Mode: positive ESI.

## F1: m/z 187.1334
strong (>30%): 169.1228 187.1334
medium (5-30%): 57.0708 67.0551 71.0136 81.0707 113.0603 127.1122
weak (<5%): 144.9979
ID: Tentatively 3-oxodecanoic acid, CCCCCCCC(=O)CC(=O)O (C10H18O3, [M+H]+). (p = 0.67). Observed at 753 s.
Ranked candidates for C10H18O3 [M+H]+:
  3-oxodecanoic acid, CCCCCCCC(=O)CC(=O)O: 0.67
  other: 0.33
Peaks:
  m/z 57.0708 C4H9+
  m/z 67.0551 C5H7+
  m/z 71.0136 C3H3O2+
  m/z 81.0707 C6H9+
  m/z 113.0603 C6H9O2+
  m/z 127.1122 C8H15O+
  m/z 169.1228 C10H17O2+
  m/z 187.1334 C10H19O3+ (precursor)

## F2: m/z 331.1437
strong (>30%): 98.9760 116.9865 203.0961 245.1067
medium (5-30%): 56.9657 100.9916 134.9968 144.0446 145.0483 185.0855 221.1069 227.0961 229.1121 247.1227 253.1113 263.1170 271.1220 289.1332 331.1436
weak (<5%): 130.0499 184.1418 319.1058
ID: Likely calcium adduct ion: CaC14H27O6+. (p = 0.63). Observed at 754 s.

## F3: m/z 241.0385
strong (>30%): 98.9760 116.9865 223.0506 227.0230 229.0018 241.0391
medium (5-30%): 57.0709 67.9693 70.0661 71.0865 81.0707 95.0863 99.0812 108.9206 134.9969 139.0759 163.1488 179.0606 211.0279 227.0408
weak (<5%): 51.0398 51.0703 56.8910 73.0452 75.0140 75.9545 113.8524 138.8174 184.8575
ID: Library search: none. No formula scored well. By mass alone: 99.0812 C6H11O+. Observed at 754 s.

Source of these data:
Sample origin: Pseudomonas donghuensis
Instrument: Q Exactive
Preparation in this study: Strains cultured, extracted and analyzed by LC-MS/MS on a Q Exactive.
Sample: strain: HYS
Title: Tiny Earth JGI strains Batch 1
Tags: Tiny Earth, JGI, Antibiotic Discovery
